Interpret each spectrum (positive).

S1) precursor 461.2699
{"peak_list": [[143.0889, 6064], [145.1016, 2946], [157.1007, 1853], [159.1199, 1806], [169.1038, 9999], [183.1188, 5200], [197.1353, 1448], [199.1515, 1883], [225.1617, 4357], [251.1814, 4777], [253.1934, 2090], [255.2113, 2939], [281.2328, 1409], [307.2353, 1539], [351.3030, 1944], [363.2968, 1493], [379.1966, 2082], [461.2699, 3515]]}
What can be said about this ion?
Precursor loses H3PO4 to 363.2968. By mass alone: 145.1016 C11H13+. Formula: undetermined. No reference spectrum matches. Observed at 295 s.

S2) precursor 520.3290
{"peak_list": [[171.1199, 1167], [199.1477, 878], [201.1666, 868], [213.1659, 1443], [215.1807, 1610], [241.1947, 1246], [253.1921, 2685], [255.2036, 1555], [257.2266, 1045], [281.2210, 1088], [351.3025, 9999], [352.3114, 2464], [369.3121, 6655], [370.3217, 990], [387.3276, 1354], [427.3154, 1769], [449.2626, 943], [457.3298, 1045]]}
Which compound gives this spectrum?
Tentative composition C26H50NO7S+. Observed at 297 s.

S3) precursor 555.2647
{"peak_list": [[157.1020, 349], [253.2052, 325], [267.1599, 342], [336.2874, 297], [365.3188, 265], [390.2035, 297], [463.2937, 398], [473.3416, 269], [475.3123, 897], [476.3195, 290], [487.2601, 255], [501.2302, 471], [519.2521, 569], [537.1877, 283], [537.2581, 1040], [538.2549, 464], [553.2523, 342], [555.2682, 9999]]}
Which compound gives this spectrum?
Precursor loses H2O to 537.2581, 3 H2O to 501.2302, SO3 to 475.3123. Formula: undetermined. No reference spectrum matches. Observed at 314 s.

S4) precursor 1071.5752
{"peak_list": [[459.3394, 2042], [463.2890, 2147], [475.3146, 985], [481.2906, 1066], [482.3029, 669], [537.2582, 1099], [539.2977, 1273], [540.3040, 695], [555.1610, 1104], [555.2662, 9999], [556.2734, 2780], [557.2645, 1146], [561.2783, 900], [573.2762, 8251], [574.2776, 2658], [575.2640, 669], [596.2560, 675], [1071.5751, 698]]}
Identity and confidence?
Tentative composition C54H96KO14S2+. This ion alone may not settle the call. Some main peaks are unassigned, so the spectrum may be mixed. Observed at 316 s.

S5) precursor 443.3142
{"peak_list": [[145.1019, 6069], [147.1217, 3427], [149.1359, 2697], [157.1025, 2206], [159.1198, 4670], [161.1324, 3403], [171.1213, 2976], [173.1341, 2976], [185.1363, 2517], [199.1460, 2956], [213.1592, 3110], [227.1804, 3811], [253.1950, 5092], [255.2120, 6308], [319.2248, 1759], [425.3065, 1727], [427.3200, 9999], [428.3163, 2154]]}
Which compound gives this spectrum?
Ion formula C28H43O4+; adduct and structure open. Observed at 319 s.

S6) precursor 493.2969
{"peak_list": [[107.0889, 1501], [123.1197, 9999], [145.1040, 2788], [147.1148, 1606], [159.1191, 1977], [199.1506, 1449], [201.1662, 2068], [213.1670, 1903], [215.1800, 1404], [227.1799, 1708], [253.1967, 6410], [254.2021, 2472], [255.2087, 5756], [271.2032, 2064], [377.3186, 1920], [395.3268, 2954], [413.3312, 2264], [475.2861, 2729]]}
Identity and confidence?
Tentative composition C28H45O5S+. Observed at 325 s.
Assigned peaks: 475.2861 C28H43O4S+ (loss of H2O) | 395.3268 C28H43O+ (loss of H2O4S) | 271.2032 C19H27O+ | 255.2087 C19H27+ | 227.1799 C17H23+ | 215.1800 C16H23+ | 213.1670 C13H25S+ | 201.1662 C12H25S+ | 199.1506 C12H23S+ | 159.1191 C9H19S+ | 145.1040 C8H17S+

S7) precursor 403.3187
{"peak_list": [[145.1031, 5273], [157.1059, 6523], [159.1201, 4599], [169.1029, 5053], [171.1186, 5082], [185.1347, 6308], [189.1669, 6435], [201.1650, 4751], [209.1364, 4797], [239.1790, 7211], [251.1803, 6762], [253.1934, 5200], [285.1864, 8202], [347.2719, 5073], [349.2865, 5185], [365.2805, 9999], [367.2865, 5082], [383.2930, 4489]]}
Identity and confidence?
Tentative composition C26H43O3+. Some main peaks are unassigned, so the spectrum may be mixed. Observed at 326 s.

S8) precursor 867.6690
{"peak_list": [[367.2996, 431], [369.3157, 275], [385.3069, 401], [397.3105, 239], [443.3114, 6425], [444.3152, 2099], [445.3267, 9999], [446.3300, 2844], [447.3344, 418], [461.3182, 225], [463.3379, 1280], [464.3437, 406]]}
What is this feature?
Likely formula C26H46O4 ([2M+Na]+, ion C52H92NaO8+). This ion alone may not settle the call. Observed at 344 s.

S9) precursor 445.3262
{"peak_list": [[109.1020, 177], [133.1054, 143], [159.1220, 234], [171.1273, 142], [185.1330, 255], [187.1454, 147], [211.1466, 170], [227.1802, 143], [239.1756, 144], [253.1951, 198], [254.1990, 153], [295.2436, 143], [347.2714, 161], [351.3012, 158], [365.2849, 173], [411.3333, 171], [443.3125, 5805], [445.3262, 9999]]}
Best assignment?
Tentative composition C28H45O4+. A better scan would help confirm this. Observed at 344 s.

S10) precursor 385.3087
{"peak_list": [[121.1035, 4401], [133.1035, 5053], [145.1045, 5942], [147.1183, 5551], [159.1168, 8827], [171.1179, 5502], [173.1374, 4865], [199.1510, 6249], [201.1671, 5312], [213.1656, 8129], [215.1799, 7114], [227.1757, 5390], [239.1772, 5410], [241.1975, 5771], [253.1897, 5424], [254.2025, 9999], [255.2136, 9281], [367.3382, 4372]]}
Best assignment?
Ion formula C26H41O2+; adduct and structure open. A better scan would help confirm this. Some main peaks are unassigned, so the spectrum may be mixed. Observed at 350 s.

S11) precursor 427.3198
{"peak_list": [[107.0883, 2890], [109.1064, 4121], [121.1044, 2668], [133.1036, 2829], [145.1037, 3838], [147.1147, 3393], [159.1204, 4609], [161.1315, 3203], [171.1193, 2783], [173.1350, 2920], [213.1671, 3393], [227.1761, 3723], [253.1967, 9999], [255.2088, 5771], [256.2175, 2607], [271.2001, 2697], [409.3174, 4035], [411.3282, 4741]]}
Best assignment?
Ion formula C28H43O3+; adduct and structure open. Some main peaks are unassigned, so the spectrum may be mixed. Observed at 352 s.

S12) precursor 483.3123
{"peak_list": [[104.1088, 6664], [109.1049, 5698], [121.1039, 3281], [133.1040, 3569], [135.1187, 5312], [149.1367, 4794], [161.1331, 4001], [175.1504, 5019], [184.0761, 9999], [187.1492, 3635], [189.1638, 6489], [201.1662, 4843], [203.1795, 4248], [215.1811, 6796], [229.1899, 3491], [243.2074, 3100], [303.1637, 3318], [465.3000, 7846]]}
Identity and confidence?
Precursor loses H2O to 465.3000. By mass alone: 161.1331 C12H17+. Formula: undetermined. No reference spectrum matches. Observed at 362 s.

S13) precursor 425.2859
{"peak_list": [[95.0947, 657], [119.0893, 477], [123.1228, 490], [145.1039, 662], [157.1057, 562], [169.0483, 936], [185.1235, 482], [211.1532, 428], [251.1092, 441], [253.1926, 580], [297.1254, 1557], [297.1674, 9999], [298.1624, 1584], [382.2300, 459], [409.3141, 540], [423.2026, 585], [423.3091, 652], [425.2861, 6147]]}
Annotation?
Tentative composition C22H42NaO6+. Observed at 363 s.
Assigned peaks: 425.2861 precursor | 297.1674 C14H26NaO5+ | 253.1926 C19H25+

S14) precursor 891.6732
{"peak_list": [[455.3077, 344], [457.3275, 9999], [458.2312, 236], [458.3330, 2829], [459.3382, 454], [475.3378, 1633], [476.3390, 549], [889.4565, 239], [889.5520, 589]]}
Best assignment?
Tentative composition C54H92NaO8+. A better scan would help confirm this. Observed at 366 s.

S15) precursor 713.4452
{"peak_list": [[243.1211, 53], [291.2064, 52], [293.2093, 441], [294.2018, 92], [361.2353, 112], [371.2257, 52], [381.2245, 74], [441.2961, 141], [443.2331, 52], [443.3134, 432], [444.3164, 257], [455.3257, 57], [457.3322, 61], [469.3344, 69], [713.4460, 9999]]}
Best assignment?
Likely formula C36H66O12 ([M+Na]+, ion C36H66NaO12+). This ion alone may not settle the call. Observed at 368 s.
Assigned peaks: 713.4460 precursor | 469.3344 C23H49O9+ | 457.3322 C27H46NaO4+ | 443.3134 C26H44NaO4+ | 371.2257 C16H35O9+

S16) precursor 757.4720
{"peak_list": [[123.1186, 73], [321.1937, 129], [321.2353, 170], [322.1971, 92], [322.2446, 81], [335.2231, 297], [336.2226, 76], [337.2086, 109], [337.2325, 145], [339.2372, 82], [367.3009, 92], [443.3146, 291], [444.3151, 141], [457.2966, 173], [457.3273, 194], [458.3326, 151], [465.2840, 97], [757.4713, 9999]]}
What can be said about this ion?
Tentatively CC(C)(C)CC(C)(C)c1ccc(OCCOCCOCCOCCOCCOCCOCCOCCOCCOCCOCCOCCO)cc1 or a related isomer (C38H70O13, [M+Na]+). This ion alone may not settle the call. Observed at 368 s.
Assigned peaks: 757.4713 precursor | 465.2840 C24H42NaO7+ | 457.3273 C27H46NaO4+ | 457.2966 C21H45O10+ | 443.3146 C26H44NaO4+ | 367.3009 C26H39O+ | 339.2372 C16H35O7+ | 337.2325 C18H34NaO4+ | 335.2231 C20H31O4+

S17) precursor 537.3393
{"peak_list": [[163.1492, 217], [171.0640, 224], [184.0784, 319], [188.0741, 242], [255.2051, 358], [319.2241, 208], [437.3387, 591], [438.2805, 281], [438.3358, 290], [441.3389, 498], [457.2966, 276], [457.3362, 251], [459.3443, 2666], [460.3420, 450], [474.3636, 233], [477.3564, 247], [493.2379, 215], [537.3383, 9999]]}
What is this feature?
[M+Na]+ of C28H50O8, probably CC(C)(C)CC(C)(C)c1ccc(OCCOCCOCCOCCOCCOCCOCCO)cc1. This ion alone may not settle the call. Observed at 371 s.
Assigned peaks: 537.3383 precursor | 459.3443 C27H48NaO4+ (loss of CH2O4) | 163.1492 C12H19+

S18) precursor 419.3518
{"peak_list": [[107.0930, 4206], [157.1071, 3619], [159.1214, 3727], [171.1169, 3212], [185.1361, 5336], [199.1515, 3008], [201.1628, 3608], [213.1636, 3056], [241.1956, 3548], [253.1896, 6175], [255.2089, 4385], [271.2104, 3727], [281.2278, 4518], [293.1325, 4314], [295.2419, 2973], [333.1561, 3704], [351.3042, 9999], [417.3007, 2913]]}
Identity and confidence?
Tentatively 5beta-cholestane-3alpha,7alpha,12alpha,26-tetrol, CC(CO)CCCC(C)C1CCC2C3C(O)CC4CC(O)CCC4(C)C3CC(O)C12C or a related isomer (C27H48O4, [M+H-H2O]+). Observed at 388 s.

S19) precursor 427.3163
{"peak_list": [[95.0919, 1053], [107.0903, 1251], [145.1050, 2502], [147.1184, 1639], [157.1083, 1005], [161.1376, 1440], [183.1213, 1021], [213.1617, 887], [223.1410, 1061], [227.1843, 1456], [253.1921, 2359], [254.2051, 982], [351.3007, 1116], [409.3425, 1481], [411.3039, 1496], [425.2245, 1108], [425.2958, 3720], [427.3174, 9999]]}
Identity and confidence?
Tentative composition C28H43O3+. A better scan would help confirm this. Some main peaks are unassigned, so the spectrum may be mixed. Observed at 392 s.

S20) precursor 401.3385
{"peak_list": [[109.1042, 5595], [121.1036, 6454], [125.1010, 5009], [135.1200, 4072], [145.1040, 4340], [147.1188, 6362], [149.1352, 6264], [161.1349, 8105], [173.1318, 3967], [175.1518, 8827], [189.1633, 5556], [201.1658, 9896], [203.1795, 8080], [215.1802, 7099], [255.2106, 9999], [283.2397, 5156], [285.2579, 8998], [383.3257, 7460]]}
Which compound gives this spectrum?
Ion formula C27H45O2+; adduct and structure open. A better scan would help confirm this. Some main peaks are unassigned, so the spectrum may be mixed. Observed at 404 s.

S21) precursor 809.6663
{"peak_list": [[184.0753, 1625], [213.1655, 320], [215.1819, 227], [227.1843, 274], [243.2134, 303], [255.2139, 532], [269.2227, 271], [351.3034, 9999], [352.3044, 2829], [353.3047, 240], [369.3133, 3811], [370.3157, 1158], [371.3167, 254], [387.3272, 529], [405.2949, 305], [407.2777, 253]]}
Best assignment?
Tentative composition C52H89O6+. This ion alone may not settle the call. Observed at 406 s.
Assigned peaks: 387.3272 C26H43O2+ | 369.3133 C26H41O+ | 351.3034 C26H39+

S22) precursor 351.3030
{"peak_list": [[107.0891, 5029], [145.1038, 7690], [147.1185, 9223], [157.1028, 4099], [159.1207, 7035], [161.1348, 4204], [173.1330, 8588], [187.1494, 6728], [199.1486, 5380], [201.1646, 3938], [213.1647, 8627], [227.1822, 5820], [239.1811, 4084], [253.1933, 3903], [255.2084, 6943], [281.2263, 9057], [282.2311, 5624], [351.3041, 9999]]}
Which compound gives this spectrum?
Ion formula C26H39+; adduct and structure open. Observed at 411 s.
Assigned peaks: 351.3041 precursor | 281.2263 C21H29+ (loss of C5H10) | 255.2084 C19H27+ (loss of C7H12) | 253.1933 C19H25+ (loss of C7H14) | 239.1811 C18H23+ | 213.1647 C16H21+ | 201.1646 C15H21+ | 199.1486 C15H19+ | 187.1494 C14H19+ | 173.1330 C13H17+

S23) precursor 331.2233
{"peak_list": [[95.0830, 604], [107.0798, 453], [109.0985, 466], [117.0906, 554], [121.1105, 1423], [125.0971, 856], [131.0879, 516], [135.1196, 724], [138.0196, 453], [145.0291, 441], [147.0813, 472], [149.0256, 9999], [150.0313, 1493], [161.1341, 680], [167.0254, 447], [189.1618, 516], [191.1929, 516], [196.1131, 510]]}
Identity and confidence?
Ion formula C19H32NaO3+; adduct and structure open. This ion alone may not settle the call. Some main peaks are unassigned, so the spectrum may be mixed. Observed at 423 s.

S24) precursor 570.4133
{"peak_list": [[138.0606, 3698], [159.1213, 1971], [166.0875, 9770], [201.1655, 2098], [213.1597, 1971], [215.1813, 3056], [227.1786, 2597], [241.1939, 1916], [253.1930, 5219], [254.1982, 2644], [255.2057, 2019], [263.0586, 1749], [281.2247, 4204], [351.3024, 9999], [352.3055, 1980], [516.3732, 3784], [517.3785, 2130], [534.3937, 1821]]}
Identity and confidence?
Precursor loses 2 H2O to 534.3937. Formula: undetermined. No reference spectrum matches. Observed at 433 s.

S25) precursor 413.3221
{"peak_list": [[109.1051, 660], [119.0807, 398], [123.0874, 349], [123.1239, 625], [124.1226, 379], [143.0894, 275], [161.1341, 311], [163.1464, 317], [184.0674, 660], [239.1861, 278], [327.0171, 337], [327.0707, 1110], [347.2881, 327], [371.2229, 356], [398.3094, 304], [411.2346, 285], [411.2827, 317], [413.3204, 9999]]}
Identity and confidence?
Formula: undetermined. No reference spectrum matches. Observed at 436 s.

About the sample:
Source given for the study: animalia
Acquired on: maXis
Preparation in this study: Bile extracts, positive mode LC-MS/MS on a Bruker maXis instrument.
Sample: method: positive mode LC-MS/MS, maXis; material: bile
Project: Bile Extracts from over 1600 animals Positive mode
Tags: Bile Acids, Animals, Bile Salts
Accession: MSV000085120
